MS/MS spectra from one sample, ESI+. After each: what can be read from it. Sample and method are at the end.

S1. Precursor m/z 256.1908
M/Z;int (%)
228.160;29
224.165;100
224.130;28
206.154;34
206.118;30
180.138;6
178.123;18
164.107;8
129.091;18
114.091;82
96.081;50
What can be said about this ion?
Ion C14H26NO3+, likely [M+H]+ of C14H25NO3; structure open. (p = 0.74). RT = 481 s.
Peak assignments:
96.081 C6H10N+
114.091 C6H12NO+
129.091 C7H13O2+
178.123 C11H16NO+ loss of C3H10O2
180.138 C11H18NO+ loss of C3H8O2
206.154 C13H20NO+ loss of CH6O2
224.165 C13H22NO2+ loss of CH4O
228.160 C12H22NO3+ loss of C2H4

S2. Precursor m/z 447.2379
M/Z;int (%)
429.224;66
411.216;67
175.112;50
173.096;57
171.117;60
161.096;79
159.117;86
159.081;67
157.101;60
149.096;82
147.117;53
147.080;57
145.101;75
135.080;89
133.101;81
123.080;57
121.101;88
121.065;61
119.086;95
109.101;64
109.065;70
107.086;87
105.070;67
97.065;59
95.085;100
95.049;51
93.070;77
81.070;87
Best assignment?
Tentatively Atranone B, COC1=C(C(C)C)C2CC=C(C)C3OC(C)(O)C4C(=O)OC(=C(C)CCC2(C)OC1=O)C34 or a related isomer (C25H34O7, [M+H]+). (p = 0.54). RT = 540 s.
Peak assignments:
81.070 C6H9+
93.070 C7H9+
95.049 C6H7O+
95.085 C7H11+
97.065 C6H9O+
105.070 C8H9+
107.086 C8H11+
109.065 C7H9O+
109.101 C8H13+
119.086 C9H11+
121.065 C8H9O+
121.101 C9H13+
123.080 C8H11O+
135.080 C9H11O+
147.080 C10H11O+
147.117 C11H15+
149.096 C10H13O+
157.101 C12H13+
159.081 C11H11O+
159.117 C12H15+
161.096 C11H13O+
171.117 C13H15+
173.096 C12H13O+
175.112 C12H15O+
411.216 C25H31O5+ loss of 2 H2O
Structure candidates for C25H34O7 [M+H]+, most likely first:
0.39 Atranone B, COC1=C(C(C)C)C2CC=C(C)C3OC(C)(O)C4C(=O)OC(=C(C)CCC2(C)OC1=O)C34
0.61 none of these

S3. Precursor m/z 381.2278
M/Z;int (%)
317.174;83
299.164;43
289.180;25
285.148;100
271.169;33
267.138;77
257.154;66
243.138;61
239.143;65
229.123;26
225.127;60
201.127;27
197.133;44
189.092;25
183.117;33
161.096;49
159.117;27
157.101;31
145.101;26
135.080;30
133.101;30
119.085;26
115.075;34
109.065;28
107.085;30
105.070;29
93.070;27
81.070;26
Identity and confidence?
Fragments with one fitting formula: 159.117 C12H15+, 157.101 C12H13+, 119.085 C9H11+, 115.075 C6H11O2+, 109.065 C7H9O+, 107.085 C8H11+, 105.070 C8H9+, 93.070 C7H9+, 81.070 C6H9+. No confident formula. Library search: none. RT = 505 s

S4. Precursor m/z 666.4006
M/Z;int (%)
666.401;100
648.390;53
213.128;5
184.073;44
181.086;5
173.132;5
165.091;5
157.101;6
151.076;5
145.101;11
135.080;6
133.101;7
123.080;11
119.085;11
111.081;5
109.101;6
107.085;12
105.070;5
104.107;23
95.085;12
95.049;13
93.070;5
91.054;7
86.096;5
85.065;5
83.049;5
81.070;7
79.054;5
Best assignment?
Neutral losses: H2O to 648.390. Candidate ion formulas, none certain: C39H56NO8+ (100% of fragment height); C32H61NO11P+ (100% of fragment height). Assuming C39H56NO8+: assigned ions: 648.390 C39H54NO7+, 213.128 C15H17O+, 181.086 C10H13O3+, 173.132 C13H17+, 165.091 C10H13O2+, 157.101 C12H13+, 151.076 C9H11O2+, 135.080 C9H11O+, 123.080 C8H11O+, 119.085 C9H11+, 111.081 C7H11O+, 109.101 C8H13+, 107.085 C8H11+, 105.070 C8H9+, 104.107 C5H14NO+, 95.085 C7H11+, 95.049 C6H7O+, 93.070 C7H9+, 91.054 C7H7+, 86.096 C5H12N+, 85.065 C5H9O+, 83.049 C5H7O+, 81.070 C6H9+, 79.054 C6H7+. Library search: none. RT = 582 s

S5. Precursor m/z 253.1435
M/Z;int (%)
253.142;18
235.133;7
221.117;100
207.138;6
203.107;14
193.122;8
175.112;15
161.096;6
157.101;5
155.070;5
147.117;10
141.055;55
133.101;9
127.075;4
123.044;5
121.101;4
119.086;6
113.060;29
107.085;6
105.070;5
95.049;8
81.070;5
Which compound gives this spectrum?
Ion C14H21O4+, likely [M+H]+ of C14H20O4; structure open. This scan alone may not settle the call. (p = 0.87). RT = 474 s.
Peak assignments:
81.070 C6H9+
95.049 C6H7O+
105.070 C8H9+
107.085 C8H11+
113.060 C6H9O2+
119.086 C9H11+
121.101 C9H13+
123.044 C7H7O2+
127.075 C7H11O2+
141.055 C7H9O3+
147.117 C11H15+
155.070 C8H11O3+ loss of C6H10O
157.101 C12H13+ loss of C2H8O4
161.096 C11H13O+ loss of C3H8O3
175.112 C12H15O+ loss of C2H6O3
193.122 C12H17O2+ loss of C2H4O2
203.107 C13H15O2+ loss of CH6O2
207.138 C13H19O2+ loss of CH2O2
221.117 C13H17O3+ loss of CH4O
235.133 C14H19O3+ loss of H2O
253.142 precursor

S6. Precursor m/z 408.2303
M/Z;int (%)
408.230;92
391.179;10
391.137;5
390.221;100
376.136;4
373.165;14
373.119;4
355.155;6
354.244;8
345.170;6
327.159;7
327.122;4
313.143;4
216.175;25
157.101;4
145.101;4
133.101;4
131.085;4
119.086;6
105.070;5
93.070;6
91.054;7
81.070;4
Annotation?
Ion C23H35ClNO3+, likely [M+H]+ of C23H34ClNO3; structure open. This scan alone may not settle the call. (p = 0.72). RT = 368 s.
Peak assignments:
81.070 C6H9+
91.054 C7H7+
93.070 C7H9+
105.070 C8H9+
119.086 C9H11+
131.085 C10H11+
157.101 C12H13+
216.175 C15H22N+
390.221 C23H33ClNO2+ loss of H2O
408.230 precursor
Structure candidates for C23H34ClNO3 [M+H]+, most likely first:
0.09 Pinnarine, CC1=CCC2CCCC3(CCCC3C(C)C=CC(O)C=C(Cl)CCOC1=O)N2
0.04 CC1C=CC(O)C=C(Cl)CCOC(=O)C2CCC3CCCC4(CCCC14)N3C2
0.87 none of these

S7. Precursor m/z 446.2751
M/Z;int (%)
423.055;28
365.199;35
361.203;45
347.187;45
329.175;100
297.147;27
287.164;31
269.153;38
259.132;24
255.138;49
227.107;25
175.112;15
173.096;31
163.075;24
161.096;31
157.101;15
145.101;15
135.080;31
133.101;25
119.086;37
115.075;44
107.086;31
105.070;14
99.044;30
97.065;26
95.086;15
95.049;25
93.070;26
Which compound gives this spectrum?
Ion C22H40NO8+, likely [M+NH4]+ of C22H36O8; structure open. This scan alone may not settle the call. (p = 0.75). RT = 517 s.
Peak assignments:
93.070 C7H9+
95.049 C6H7O+
95.086 C7H11+
97.065 C6H9O+
99.044 C5H7O2+
105.070 C8H9+
107.086 C8H11+
115.075 C6H11O2+
119.086 C9H11+
135.080 C9H11O+
157.101 C12H13+
161.096 C11H13O+
163.075 C10H11O2+
173.096 C12H13O+
175.112 C12H15O+
227.107 C15H15O2+
329.175 C20H25O4+
Structure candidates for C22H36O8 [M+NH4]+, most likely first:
0.13 COC1OC(OC)C(O)(CCC2(O)C(C)CC3OC(=O)C4(C)CCCC2(C)C34)C1O
0.08 COC1OC(OC)C(O)(CCC2(C)C(C)CC(O)C3(C)C(C(=O)O)=CCCC23)C1O
0.79 none of these

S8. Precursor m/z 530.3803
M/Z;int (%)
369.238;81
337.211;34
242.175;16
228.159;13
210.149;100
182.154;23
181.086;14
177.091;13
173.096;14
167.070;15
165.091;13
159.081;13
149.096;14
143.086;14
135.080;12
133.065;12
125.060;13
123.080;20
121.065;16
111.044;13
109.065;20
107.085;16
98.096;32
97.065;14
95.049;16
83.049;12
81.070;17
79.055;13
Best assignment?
Candidate ion formulas, none certain: C27H52N3O7+ (94% of fragment height). Assuming C27H52N3O7+: fragment formulas: 369.238 C19H33N2O5+, 242.175 C13H24NO3+, 228.159 C12H22NO3+, 210.149 C12H20NO2+, 182.154 C11H20NO+, 181.086 C10H13O3+, 177.091 C11H13O2+, 173.096 C12H13O+, 167.070 C9H11O3+, 165.091 C10H13O2+, 159.081 C11H11O+, 149.096 C10H13O+, 143.086 C11H11+, 135.080 C9H11O+, 133.065 C9H9O+, 125.060 C7H9O2+, 123.080 C8H11O+, 121.065 C8H9O+, 111.044 C6H7O2+, 109.065 C7H9O+, 107.085 C8H11+, 98.096 C6H12N+, 97.065 C6H9O+, 95.049 C6H7O+, 83.049 C5H7O+, 81.070 C6H9+, 79.055 C6H7+. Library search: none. RT = 403 s

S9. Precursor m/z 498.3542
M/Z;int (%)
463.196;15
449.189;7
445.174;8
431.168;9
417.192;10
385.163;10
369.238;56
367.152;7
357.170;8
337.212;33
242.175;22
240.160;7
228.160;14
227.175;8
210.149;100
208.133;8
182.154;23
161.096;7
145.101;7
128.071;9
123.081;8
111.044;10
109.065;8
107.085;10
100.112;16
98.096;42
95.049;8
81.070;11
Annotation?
Ion C26H48N3O6+, likely [M+H]+ of C26H47N3O6; structure open. (p = 0.71). RT = 403 s.
Peak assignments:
81.070 C6H9+
95.049 C6H7O+
98.096 C6H12N+
100.112 C6H14N+
107.085 C8H11+
109.065 C7H9O+
111.044 C6H7O2+
123.081 C8H11O+
128.071 C6H10NO2+
161.096 C11H13O+
182.154 C11H20NO+
208.133 C12H18NO2+
210.149 C12H20NO2+
227.175 C12H23N2O2+
228.160 C12H22NO3+
240.160 C13H22NO3+
242.175 C13H24NO3+
337.212 C18H29N2O4+
369.238 C19H33N2O5+

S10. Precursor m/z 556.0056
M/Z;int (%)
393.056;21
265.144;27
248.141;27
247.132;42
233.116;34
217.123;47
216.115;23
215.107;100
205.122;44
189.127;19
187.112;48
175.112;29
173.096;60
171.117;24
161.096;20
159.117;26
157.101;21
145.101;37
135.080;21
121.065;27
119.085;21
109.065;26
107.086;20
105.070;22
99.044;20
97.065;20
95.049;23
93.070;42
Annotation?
Fragments with one fitting formula: 171.117 C13H15+, 159.117 C12H15+, 157.101 C12H13+, 135.080 C9H11O+, 121.065 C8H9O+, 119.085 C9H11+, 109.065 C7H9O+, 107.086 C8H11+, 105.070 C8H9+, 99.044 C5H7O2+, 97.065 C6H9O+, 95.049 C6H7O+, 93.070 C7H9+. No confident formula. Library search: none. RT = 576 s

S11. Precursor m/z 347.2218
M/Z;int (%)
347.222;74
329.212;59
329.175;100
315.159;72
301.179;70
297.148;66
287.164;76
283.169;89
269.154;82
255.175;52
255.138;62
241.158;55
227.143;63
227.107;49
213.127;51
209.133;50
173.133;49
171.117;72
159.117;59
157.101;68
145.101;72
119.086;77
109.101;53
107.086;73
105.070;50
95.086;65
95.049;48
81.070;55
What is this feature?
Ion formula probably C21H31O4+. Another ion of the same compound would help confirm this. (p = 0.89). RT = 550 s.
Peak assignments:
81.070 C6H9+
95.049 C6H7O+
95.086 C7H11+
105.070 C8H9+
107.086 C8H11+
109.101 C8H13+
119.086 C9H11+
157.101 C12H13+
159.117 C12H15+
171.117 C13H15+
173.133 C13H17+
213.127 C15H17O+
227.143 C16H19O+
241.158 C17H21O+
255.175 C18H23O+ loss of C3H8O3
269.154 C18H21O2+ loss of C3H10O2
283.169 C19H23O2+ loss of C2H8O2
287.164 C18H23O3+ loss of C3H8O
301.179 C19H25O3+ loss of C2H6O
329.212 C21H29O3+ loss of H2O
347.222 precursor

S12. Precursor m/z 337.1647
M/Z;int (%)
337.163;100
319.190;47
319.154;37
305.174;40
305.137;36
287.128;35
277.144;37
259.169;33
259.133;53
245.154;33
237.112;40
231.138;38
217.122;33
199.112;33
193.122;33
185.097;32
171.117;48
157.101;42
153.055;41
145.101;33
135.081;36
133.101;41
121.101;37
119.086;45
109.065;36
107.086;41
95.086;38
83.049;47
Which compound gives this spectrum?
Ion C18H25O6+, likely [M+H]+ of C18H24O6; structure open. (p = 0.85). RT = 487 s.
Peak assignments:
83.049 C5H7O+
95.086 C7H11+
107.086 C8H11+
109.065 C7H9O+
119.086 C9H11+
121.101 C9H13+
135.081 C9H11O+
153.055 C8H9O3+
157.101 C12H13+
171.117 C13H15+
185.097 C13H13O+
193.122 C12H17O2+
199.112 C14H15O+
217.122 C14H17O2+
231.138 C15H19O2+
237.112 C13H17O4+
245.154 C16H21O2+ loss of C2H4O4
259.133 C16H19O3+ loss of C2H6O3
259.169 C17H23O2+ loss of CH2O4
277.144 C16H21O4+ loss of C2H4O2
287.128 C17H19O4+ loss of CH6O2
305.137 C17H21O5+ loss of CH4O
319.154 C18H23O5+ loss of H2O
337.163 precursor

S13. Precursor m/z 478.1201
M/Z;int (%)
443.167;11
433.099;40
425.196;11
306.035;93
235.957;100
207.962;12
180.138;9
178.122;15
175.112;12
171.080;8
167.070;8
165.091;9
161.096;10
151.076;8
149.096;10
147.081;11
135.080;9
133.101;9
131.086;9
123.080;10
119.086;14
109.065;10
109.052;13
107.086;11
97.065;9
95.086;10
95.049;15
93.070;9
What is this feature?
Neutral losses: CH3NO to 433.099. Fragments with one fitting formula: 151.076 C9H11O2+, 149.096 C10H13O+, 131.086 C10H11+, 123.080 C8H11O+, 119.086 C9H11+, 109.065 C7H9O+, 107.086 C8H11+, 97.065 C6H9O+, 95.086 C7H11+, 95.049 C6H7O+, 93.070 C7H9+. No confident formula. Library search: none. RT = 396 s

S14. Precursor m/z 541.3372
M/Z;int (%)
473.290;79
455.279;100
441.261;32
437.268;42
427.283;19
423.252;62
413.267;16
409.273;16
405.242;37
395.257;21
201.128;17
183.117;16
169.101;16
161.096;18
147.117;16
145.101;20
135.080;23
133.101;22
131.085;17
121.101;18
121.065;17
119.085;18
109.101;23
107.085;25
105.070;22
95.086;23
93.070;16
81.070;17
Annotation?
Ion formula probably C29H49O9+. (p = 0.57). RT = 578 s.
Peak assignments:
81.070 C6H9+
93.070 C7H9+
95.086 C7H11+
105.070 C8H9+
107.085 C8H11+
109.101 C8H13+
119.085 C9H11+
121.065 C8H9O+
121.101 C9H13+
131.085 C10H11+
135.080 C9H11O+
147.117 C11H15+
161.096 C11H13O+
169.101 C13H13+
183.117 C14H15+
201.128 C14H17O+
395.257 C26H35O3+
409.273 C27H37O3+
413.267 C26H37O4+
423.252 C27H35O4+
427.283 C27H39O4+
437.268 C28H37O4+
455.279 C28H39O5+ loss of CH10O4
473.290 C28H41O6+ loss of CH8O3

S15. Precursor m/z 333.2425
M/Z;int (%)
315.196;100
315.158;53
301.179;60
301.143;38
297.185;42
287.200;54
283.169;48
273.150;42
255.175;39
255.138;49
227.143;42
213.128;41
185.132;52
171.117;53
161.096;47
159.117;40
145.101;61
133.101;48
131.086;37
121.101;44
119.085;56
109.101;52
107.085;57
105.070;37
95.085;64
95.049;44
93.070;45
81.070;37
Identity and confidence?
The ion is C21H33O3+. (p = 0.99). RT = 551 s.
Peak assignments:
81.070 C6H9+
93.070 C7H9+
95.049 C6H7O+
95.085 C7H11+
105.070 C8H9+
107.085 C8H11+
109.101 C8H13+
119.085 C9H11+
121.101 C9H13+
131.086 C10H11+
159.117 C12H15+
161.096 C11H13O+
171.117 C13H15+
185.132 C14H17+
255.175 C18H23O+ loss of C3H10O2
287.200 C19H27O2+ loss of C2H6O

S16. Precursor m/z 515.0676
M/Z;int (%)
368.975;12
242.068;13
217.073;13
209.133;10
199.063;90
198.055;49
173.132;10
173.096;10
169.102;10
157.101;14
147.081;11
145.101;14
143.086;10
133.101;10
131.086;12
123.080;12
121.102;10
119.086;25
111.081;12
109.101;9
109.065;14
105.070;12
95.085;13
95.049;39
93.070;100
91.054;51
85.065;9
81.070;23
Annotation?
Fragments with one fitting formula: 173.132 C13H17+, 169.102 C13H13+, 157.101 C12H13+, 143.086 C11H11+, 131.086 C10H11+, 123.080 C8H11O+, 121.102 C9H13+, 119.086 C9H11+, 111.081 C7H11O+, 109.101 C8H13+, 109.065 C7H9O+, 105.070 C8H9+, 95.085 C7H11+, 95.049 C6H7O+, 93.070 C7H9+, 91.054 C7H7+, 85.065 C5H9O+, 81.070 C6H9+. No confident formula. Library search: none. RT = 516 s

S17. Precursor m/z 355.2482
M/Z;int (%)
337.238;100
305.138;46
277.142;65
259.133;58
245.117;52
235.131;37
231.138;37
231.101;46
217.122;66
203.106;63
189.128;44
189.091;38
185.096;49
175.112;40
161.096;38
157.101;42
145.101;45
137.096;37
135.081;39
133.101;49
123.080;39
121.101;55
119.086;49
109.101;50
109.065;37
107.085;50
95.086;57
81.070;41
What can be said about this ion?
Ion formula probably C20H35O5+. (p = 0.84). RT = 458 s.
Peak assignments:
81.070 C6H9+
95.086 C7H11+
107.085 C8H11+
109.065 C7H9O+
109.101 C8H13+
119.086 C9H11+
121.101 C9H13+
123.080 C8H11O+
135.081 C9H11O+
137.096 C9H13O+
157.101 C12H13+
161.096 C11H13O+
175.112 C12H15O+
185.096 C13H13O+
189.091 C12H13O2+
189.128 C13H17O+
337.238 C20H33O4+ loss of H2O

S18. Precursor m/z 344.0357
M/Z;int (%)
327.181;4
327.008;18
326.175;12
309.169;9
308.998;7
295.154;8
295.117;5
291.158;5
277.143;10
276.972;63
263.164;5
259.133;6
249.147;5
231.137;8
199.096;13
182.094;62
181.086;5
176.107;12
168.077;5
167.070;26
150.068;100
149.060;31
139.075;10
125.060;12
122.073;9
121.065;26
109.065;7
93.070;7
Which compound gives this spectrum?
Neutral losses: NH3 to 327.008. Fragments with one fitting formula: 125.060 C7H9O2+, 121.065 C8H9O+, 109.065 C7H9O+, 93.070 C7H9+. Candidate ion formulas, none certain: C14H15ClNO5S+ (82% of fragment height). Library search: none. RT = 459 s

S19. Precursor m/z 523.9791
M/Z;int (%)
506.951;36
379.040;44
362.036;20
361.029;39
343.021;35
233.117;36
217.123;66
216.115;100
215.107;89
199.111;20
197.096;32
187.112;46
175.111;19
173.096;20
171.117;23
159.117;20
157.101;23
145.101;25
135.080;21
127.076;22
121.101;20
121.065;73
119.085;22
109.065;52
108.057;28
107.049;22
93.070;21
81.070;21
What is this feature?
Neutral losses: NH3 to 506.951. Fragments with one fitting formula: 171.117 C13H15+, 159.117 C12H15+, 157.101 C12H13+, 135.080 C9H11O+, 127.076 C7H11O2+, 121.101 C9H13+, 121.065 C8H9O+, 119.085 C9H11+, 109.065 C7H9O+, 107.049 C7H7O+, 93.070 C7H9+, 81.070 C6H9+. Candidate ion formulas, none certain: C16H19BrN3O8S2+ (95% of fragment height). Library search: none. RT = 572 s

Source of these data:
Source given for the study: environmental samples
Mass spectrometer: Q Exactive
Extract: solid phase extraction (PPL), methanol
Method: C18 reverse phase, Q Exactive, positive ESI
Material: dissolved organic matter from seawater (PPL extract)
Project: Lab ETNP 2017 and 2018
